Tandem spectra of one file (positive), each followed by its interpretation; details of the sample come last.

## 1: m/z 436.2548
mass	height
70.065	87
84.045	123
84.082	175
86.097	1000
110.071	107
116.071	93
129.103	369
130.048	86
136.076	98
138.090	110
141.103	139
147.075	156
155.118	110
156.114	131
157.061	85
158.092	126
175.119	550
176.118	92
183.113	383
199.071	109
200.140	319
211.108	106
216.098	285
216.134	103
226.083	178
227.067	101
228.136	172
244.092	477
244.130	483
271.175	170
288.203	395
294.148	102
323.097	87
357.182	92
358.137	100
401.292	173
Low-mass fragments fit 158.092 C6H12N3O2+, 157.061 C6H9N2O3+, 116.071 C5H10NO2+, 110.071 C5H8N3+, 86.097 C5H12N+, 84.082 C5H10N+, 84.045 C4H6NO+, 70.065 C4H8N+. No confident formula. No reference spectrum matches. RT = 3.2 min

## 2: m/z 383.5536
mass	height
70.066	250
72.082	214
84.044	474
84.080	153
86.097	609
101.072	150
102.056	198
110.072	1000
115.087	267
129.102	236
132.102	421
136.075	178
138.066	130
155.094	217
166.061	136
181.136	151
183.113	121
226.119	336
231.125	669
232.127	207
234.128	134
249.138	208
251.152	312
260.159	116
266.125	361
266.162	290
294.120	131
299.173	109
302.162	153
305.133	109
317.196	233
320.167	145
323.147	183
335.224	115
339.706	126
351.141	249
Low-mass fragments fit 138.066 C6H8N3O+, 115.087 C5H11N2O+, 102.056 C4H8NO2+, 86.097 C5H12N+, 84.080 C5H10N+, 84.044 C4H6NO+, 72.082 C4H10N+, 70.066 C4H8N+. No confident formula. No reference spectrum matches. RT = 3.2 min

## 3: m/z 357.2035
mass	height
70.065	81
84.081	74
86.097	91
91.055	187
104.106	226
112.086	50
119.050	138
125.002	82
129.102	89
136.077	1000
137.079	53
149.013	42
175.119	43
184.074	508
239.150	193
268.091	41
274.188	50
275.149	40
Low-mass fragments fit 136.077 C8H10NO+, 104.106 C5H14NO+, 91.055 C7H7+, 86.097 C5H12N+, 84.081 C5H10N+, 70.065 C4H8N+. No confident formula. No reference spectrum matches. RT = 3.2 min

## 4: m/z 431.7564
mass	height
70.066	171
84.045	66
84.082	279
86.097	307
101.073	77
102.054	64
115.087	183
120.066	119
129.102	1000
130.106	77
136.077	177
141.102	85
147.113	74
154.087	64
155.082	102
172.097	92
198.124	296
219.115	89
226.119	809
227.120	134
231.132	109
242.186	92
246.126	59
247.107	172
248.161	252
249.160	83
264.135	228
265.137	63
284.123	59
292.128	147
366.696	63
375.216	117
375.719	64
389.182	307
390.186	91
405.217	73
Low-mass fragments fit 154.087 C8H12NO2+, 147.113 C6H15N2O2+, 136.077 C8H10NO+, 120.066 C4H10NO3+, 115.087 C5H11N2O+, 86.097 C5H12N+, 84.045 C4H6NO+, 70.066 C4H8N+. No confident formula. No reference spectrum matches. RT = 3.2 min

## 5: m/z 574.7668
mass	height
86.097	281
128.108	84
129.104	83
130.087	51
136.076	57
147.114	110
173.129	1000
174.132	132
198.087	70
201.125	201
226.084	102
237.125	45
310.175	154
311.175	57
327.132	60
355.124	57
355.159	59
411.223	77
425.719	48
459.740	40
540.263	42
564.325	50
Low-mass fragments fit 129.104 C6H13N2O+, 128.108 C7H14NO+, 86.097 C5H12N+. No confident formula. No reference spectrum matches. RT = 3.2 min

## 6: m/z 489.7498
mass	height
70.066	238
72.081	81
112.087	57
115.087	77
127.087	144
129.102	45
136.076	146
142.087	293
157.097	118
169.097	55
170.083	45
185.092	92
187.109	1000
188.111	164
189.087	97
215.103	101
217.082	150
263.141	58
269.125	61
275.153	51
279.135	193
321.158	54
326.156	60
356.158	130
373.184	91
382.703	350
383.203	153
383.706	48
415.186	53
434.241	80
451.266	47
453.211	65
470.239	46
Low-mass fragments fit 142.087 C7H12NO2+, 115.087 C5H11N2O+, 112.087 C5H10N3+, 72.081 C4H10N+, 70.066 C4H8N+. No confident formula. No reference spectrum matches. RT = 3.3 min

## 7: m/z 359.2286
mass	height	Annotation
86.097	549	C5H12N+
87.055	75	C3H7N2O+
98.024	64	C4H4NO2+
110.024	61	C5H4NO2+
113.108	60	C6H13N2+
132.102	187	C6H14NO2+
138.092	165	C8H12NO+
141.103	450	C7H13N2O+
155.119	749	C8H15N2O+
156.122	65
166.086	142	C9H12NO2+
171.114	79	C8H15N2O2+
183.113	425	C9H15N2O2+
184.117	44
200.140	1000	C9H18N3O2+
201.144	77
228.136	51
245.187	62	C12H25N2O3+
279.172	51	C15H23N2O3+
283.166	53	C14H23N2O4+
325.177	85
C16H31N4O5+; most likely C16H30N4O5 as [M+H]+. No structure assigned. Confidence 1.00. RT = 3.3 min.
Chance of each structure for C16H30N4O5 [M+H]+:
  Asn-Leu-Leu, CC(C)CC(NC(=O)C(CC(C)C)NC(=O)C(N)CC(N)=O)C(=O)O: 0.30
  not listed: 0.70

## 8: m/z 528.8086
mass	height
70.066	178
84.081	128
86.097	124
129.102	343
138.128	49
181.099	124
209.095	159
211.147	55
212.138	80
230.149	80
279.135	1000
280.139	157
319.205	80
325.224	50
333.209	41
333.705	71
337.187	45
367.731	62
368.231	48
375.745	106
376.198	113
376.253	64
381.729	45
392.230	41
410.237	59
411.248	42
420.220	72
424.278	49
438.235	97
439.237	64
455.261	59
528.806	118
Low-mass fragments fit 86.097 C5H12N+, 84.081 C5H10N+, 70.066 C4H8N+. No confident formula. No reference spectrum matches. RT = 3.3 min

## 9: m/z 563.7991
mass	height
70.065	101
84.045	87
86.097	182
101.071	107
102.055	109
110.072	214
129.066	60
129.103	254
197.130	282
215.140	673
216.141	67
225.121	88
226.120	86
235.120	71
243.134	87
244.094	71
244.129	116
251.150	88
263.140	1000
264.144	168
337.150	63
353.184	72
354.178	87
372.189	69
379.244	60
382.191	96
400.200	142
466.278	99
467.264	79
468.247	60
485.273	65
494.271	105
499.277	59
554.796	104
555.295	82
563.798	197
Low-mass fragments fit 129.066 C5H9N2O2+, 102.055 C4H8NO2+, 101.071 C4H9N2O+, 86.097 C5H12N+, 84.045 C4H6NO+, 70.065 C4H8N+. No confident formula. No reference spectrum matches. RT = 3.3 min

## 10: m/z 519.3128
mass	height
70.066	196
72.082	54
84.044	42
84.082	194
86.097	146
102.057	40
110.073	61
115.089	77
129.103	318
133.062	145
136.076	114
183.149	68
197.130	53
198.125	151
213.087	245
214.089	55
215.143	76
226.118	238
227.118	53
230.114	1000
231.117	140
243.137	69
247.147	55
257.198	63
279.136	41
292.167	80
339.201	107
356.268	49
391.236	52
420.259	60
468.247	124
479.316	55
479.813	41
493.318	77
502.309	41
Low-mass fragments fit 86.097 C5H12N+, 84.082 C5H10N+. No confident formula. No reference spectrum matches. RT = 3.4 min

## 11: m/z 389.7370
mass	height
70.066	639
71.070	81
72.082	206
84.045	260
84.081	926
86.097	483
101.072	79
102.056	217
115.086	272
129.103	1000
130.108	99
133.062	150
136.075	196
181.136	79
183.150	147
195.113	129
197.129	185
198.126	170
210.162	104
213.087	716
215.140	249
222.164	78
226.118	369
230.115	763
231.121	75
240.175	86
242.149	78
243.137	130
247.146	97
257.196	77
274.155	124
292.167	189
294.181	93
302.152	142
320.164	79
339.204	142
Low-mass fragments fit 129.103 C6H13N2O+, 115.086 C5H11N2O+, 102.056 C4H8NO2+, 101.072 C4H9N2O+, 86.097 C5H12N+, 84.081 C5H10N+, 84.045 C4H6NO+, 72.082 C4H10N+, 70.066 C4H8N+. No confident formula. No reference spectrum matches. RT = 3.5 min

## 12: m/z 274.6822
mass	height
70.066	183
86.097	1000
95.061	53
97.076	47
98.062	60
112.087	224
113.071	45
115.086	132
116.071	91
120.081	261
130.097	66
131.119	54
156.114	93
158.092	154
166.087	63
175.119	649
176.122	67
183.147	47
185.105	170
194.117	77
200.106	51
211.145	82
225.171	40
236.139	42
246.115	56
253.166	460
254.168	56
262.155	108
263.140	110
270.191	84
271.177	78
Low-mass fragments fit 70.066 C4H8N+. No confident formula. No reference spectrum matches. RT = 3.5 min

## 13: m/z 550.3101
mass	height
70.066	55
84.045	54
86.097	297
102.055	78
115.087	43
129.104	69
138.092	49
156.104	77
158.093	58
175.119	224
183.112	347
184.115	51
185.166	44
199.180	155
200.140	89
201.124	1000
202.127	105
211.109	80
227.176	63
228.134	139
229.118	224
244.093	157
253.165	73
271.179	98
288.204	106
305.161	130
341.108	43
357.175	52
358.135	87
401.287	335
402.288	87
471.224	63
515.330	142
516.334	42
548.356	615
Low-mass fragments fit 102.055 C4H8NO2+, 86.097 C5H12N+, 84.045 C4H6NO+, 70.066 C4H8N+. No confident formula. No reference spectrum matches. RT = 3.5 min

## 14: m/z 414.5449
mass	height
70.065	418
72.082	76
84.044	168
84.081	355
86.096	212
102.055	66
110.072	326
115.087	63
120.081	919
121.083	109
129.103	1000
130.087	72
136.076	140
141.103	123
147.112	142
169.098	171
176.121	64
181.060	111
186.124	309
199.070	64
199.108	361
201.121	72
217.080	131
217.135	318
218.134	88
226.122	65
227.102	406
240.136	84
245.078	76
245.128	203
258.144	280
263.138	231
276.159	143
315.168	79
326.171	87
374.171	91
Low-mass fragments fit 147.112 C6H15N2O2+, 141.103 C7H13N2O+, 130.087 C6H12NO2+, 129.103 C6H13N2O+, 120.081 C8H10N+, 115.087 C5H11N2O+, 102.055 C4H8NO2+, 86.096 C5H12N+, 84.081 C5H10N+, 72.082 C4H10N+, 70.065 C4H8N+. No confident formula. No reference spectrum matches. RT = 3.5 min

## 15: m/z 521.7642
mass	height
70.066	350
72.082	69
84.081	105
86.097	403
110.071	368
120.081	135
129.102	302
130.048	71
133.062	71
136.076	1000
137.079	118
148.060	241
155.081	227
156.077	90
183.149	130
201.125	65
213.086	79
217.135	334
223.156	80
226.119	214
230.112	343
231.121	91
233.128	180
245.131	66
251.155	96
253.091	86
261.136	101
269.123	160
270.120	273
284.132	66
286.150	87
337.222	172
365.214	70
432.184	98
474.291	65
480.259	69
Low-mass fragments fit 156.077 C6H10N3O2+, 136.076 C8H10NO+, 120.081 C8H10N+, 110.071 C5H8N3+, 86.097 C5H12N+, 84.081 C5H10N+, 72.082 C4H10N+, 70.066 C4H8N+. No confident formula. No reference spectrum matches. RT = 3.5 min

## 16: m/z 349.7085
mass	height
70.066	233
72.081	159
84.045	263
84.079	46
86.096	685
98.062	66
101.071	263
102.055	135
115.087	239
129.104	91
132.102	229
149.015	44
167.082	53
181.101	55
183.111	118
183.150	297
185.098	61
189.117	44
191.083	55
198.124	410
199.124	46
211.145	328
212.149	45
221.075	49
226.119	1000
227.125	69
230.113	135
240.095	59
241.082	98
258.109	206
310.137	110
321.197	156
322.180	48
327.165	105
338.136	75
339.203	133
Low-mass fragments fit 115.087 C5H11N2O+, 102.055 C4H8NO2+, 101.071 C4H9N2O+, 86.096 C5H12N+, 84.045 C4H6NO+, 72.081 C4H10N+, 70.066 C4H8N+. No confident formula. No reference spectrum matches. RT = 3.6 min

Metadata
Source given for the study: food metagenome
MS platform: maXis
Preparation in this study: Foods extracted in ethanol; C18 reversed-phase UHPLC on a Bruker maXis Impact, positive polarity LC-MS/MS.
Extract: ethanol
Method: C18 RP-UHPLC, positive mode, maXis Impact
Dose: 10x dilution
Material: food
Project: FOOD Project - Plate 1
Tags: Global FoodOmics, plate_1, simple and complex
